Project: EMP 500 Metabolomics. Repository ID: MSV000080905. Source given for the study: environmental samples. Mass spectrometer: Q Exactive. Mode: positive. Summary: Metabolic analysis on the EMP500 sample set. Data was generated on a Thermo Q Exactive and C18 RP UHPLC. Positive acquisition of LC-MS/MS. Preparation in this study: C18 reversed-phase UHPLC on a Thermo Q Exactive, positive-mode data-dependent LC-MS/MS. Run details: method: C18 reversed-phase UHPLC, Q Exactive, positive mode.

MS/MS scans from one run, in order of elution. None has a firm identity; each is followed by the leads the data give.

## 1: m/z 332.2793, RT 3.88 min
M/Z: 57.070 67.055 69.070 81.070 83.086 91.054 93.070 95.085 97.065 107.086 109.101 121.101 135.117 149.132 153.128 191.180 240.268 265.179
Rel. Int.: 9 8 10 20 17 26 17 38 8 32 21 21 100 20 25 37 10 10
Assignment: C18H38NO4+; most likely C18H34O4 as [M+NH4]+. No structure assigned.
Chance of each structure for C18H34O4 [M+NH4]+: 0.29 CC(C)CC(C)(C#CC(C)(CC(C)C)OCCO)OCCO | 0.71 not listed
Fragment ions: 57.070 = C4H9+ | 67.055 = C5H7+ | 69.070 = C5H9+ | 81.070 = C6H9+ | 83.086 = C6H11+ | 91.054 = C7H7+ | 93.070 = C7H9+ | 95.085 = C7H11+ | 97.065 = C6H9O+ | 107.086 = C8H11+ | 109.101 = C8H13+ | 121.101 = C9H13+ | 135.117 = C10H15+ | 149.132 = C11H17+ | 153.128 = C10H17O+ | 240.268 = C16H34N+ loss of C2H4O4

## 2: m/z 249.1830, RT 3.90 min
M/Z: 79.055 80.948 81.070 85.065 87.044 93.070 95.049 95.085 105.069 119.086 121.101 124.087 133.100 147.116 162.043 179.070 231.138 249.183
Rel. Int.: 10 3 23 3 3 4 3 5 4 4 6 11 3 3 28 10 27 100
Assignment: The ion is C14H26NaO2+. This ion alone may not settle the call.

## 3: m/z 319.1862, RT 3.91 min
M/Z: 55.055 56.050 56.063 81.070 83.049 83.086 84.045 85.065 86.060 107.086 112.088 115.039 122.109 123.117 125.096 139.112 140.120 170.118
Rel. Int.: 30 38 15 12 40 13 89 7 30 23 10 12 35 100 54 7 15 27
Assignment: C14H27N2O6+; most likely C14H23NO6 as [M+NH4]+. No structure assigned. This ion alone may not settle the call.
Fragment ions: 55.055 = C4H7+ | 56.050 = C3H6N+ | 81.070 = C6H9+ | 83.049 = C5H7O+ | 83.086 = C6H11+ | 84.045 = C4H6NO+ | 85.065 = C5H9O+ | 86.060 = C4H8NO+ | 107.086 = C8H11+ | 115.039 = C5H7O3+ | 123.117 = C9H15+ | 125.096 = C8H13O+ | 139.112 = C9H15O+ | 170.118 = C9H16NO2+

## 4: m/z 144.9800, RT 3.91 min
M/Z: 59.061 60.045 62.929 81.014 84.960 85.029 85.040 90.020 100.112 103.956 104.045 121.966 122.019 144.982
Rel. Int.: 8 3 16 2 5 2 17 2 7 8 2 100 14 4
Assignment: Unassigned.

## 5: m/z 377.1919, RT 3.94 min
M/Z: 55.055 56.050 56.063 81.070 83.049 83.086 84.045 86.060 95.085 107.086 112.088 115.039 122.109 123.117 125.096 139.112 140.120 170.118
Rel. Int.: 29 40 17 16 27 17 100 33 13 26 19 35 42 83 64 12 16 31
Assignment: Tentative composition C19H30NaO6+. This scan alone may not settle the call.
Fragment ions: 55.055 = C4H7+ | 81.070 = C6H9+ | 83.049 = C5H7O+ | 83.086 = C6H11+ | 95.085 = C7H11+ | 107.086 = C8H11+ | 115.039 = C5H7O3+ | 123.117 = C9H15+ | 125.096 = C8H13O+ | 139.112 = C9H15O+

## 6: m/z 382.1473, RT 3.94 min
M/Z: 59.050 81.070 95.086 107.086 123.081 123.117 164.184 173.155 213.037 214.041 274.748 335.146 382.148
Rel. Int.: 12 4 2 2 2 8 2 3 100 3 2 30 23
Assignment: Ranked ion formulas (unconfirmed): C22H24NO3S+ (score 0.52, explains 71%); C16H25NNaO8+ (score 0.30, explains 71%). Top candidate: [M+H]+ of C22H23NO3S. Assuming C22H24NO3S+: assigned ions: 213.037 C13H9OS+, 123.117 C9H15+, 81.070 C6H9+, 59.050 C3H7O+.

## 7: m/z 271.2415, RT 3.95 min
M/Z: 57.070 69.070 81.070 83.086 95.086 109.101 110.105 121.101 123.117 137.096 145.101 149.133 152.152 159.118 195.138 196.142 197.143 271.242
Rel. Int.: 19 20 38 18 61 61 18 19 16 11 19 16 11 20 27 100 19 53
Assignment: The ion is C20H31+. This ion alone may not settle the call.
Fragment ions: 57.070 = C4H9+ | 69.070 = C5H9+ | 81.070 = C6H9+ | 83.086 = C6H11+ | 95.086 = C7H11+ | 109.101 = C8H13+ | 121.101 = C9H13+ | 123.117 = C9H15+ | 145.101 = C11H13+ | 149.133 = C11H17+ | 159.118 = C12H15+ | 271.242 = C20H31+ (precursor)

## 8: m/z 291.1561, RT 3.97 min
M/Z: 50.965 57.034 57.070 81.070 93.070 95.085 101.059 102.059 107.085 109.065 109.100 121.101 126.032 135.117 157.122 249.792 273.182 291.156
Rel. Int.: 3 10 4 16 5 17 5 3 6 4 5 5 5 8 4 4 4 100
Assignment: C15H24NaO4+; most likely C15H24O4 as [M+Na]+. No structure assigned. This ion alone may not settle the call.
Fragment ions: 57.034 = C3H5O+ | 57.070 = C4H9+ | 81.070 = C6H9+ | 93.070 = C7H9+ | 95.085 = C7H11+ | 107.085 = C8H11+ | 109.065 = C7H9O+ | 109.100 = C8H13+ | 121.101 = C9H13+ | 126.032 = C6H6O3+• | 135.117 = C10H15+ | 157.122 = C9H17O2+ | 291.156 = C15H24NaO4+ (precursor)

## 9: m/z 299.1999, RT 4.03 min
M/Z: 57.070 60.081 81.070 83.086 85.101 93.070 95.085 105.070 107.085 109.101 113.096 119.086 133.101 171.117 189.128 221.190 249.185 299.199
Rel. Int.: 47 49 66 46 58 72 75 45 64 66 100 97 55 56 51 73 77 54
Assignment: Tentative composition C20H27O2+.
Fragment ions: 57.070 = C4H9+ | 81.070 = C6H9+ | 83.086 = C6H11+ | 85.101 = C6H13+ | 93.070 = C7H9+ | 95.085 = C7H11+ | 105.070 = C8H9+ | 107.085 = C8H11+ | 109.101 = C8H13+ | 113.096 = C7H13O+ | 119.086 = C9H11+ | 133.101 = C10H13+ | 171.117 = C13H15+ | 189.128 = C13H17O+ | 249.185 = C16H25O2+ loss of C4H2 | 299.199 = C20H27O2+ (precursor)

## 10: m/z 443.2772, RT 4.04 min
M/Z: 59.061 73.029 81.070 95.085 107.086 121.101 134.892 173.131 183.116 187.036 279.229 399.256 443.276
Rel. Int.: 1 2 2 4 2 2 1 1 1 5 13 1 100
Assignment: C25H40NaO5+; most likely C25H40O5 as [M+Na]+. No structure assigned.
Fragment ions: 73.029 = C3H5O2+ | 81.070 = C6H9+ | 95.085 = C7H11+ | 107.086 = C8H11+ | 121.101 = C9H13+ | 187.036 = C9H8NaO3+ | 279.229 = C16H32NaO2+ | 443.276 = C25H40NaO5+ (precursor)

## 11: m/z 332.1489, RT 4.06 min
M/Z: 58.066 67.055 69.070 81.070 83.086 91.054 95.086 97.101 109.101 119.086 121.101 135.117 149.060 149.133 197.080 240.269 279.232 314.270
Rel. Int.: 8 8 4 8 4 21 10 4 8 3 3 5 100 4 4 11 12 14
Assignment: C18H22NO5+; most likely C18H18O5 as [M+NH4]+. No structure assigned.
Chance of each structure for C18H18O5 [M+NH4]+: 0.29 Diethylene glycol dibenzoate, O=C(OCCOCCOC(=O)c1ccccc1)c1ccccc1 | 0.04 2-phenyl-2-[(2-phenyl-1,3-dioxolan-2-yl)oxy]-1,3-dioxolane, c1ccc(C2(OC3(c4ccccc4)OCCO3)OCCO2)cc1 | 0.67 not listed
Fragment ions: 67.055 = C5H7+ | 81.070 = C6H9+ | 91.054 = C7H7+ | 95.086 = C7H11+ | 97.101 = C7H13+ | 109.101 = C8H13+ | 135.117 = C10H15+ | 149.060 = C9H9O2+ | 197.080 = C10H13O4+

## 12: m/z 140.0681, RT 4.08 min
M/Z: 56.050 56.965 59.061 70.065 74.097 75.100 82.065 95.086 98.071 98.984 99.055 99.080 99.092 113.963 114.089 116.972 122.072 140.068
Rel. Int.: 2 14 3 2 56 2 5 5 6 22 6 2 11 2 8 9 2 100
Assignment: Tentative composition C5H11NNaO2+. The call may need more than this one scan.

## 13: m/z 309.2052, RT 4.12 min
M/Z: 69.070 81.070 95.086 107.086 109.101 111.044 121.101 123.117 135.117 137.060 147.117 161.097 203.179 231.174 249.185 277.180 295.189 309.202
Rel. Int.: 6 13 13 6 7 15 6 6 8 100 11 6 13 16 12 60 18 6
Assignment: C18H29O4+; most likely C18H28O4 as [M+H]+. No structure assigned.
Fragment ions: 69.070 = C5H9+ | 81.070 = C6H9+ | 95.086 = C7H11+ | 107.086 = C8H11+ | 109.101 = C8H13+ | 111.044 = C6H7O2+ | 121.101 = C9H13+ | 123.117 = C9H15+ | 135.117 = C10H15+ | 137.060 = C8H9O2+ | 147.117 = C11H15+ | 161.097 = C11H13O+ | 203.179 = C15H23+ | 231.174 = C16H23O+ loss of C2H6O3 | 249.185 = C16H25O2+ loss of C2H4O2 | 277.180 = C17H25O3+ loss of CH4O

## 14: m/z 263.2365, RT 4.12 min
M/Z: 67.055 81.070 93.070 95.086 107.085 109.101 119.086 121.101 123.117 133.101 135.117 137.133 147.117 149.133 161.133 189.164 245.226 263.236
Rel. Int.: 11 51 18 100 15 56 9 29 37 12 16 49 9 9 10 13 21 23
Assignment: The ion is C18H31O+.
Fragment ions: 67.055 = C5H7+ | 81.070 = C6H9+ | 93.070 = C7H9+ | 95.086 = C7H11+ | 107.085 = C8H11+ | 109.101 = C8H13+ | 119.086 = C9H11+ | 121.101 = C9H13+ | 123.117 = C9H15+ | 133.101 = C10H13+ | 135.117 = C10H15+ | 137.133 = C10H17+ | 147.117 = C11H15+ | 149.133 = C11H17+ | 161.133 = C12H17+ | 189.164 = C14H21+ loss of C4H10O | 245.226 = C18H29+ loss of H2O | 263.236 = C18H31O+ (precursor)

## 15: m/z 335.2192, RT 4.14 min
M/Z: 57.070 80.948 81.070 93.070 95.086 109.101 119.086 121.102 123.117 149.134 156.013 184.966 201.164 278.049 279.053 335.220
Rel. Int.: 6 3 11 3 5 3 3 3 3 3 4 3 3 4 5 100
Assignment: C18H32NaO4+; most likely C18H32O4 as [M+Na]+. No structure assigned. This scan alone may not settle the call.
Fragment ions: 57.070 = C4H9+ | 81.070 = C6H9+ | 93.070 = C7H9+ | 95.086 = C7H11+ | 109.101 = C8H13+ | 119.086 = C9H11+ | 121.102 = C9H13+ | 123.117 = C9H15+ | 201.164 = C15H21+ | 335.220 = C18H32NaO4+ (precursor)
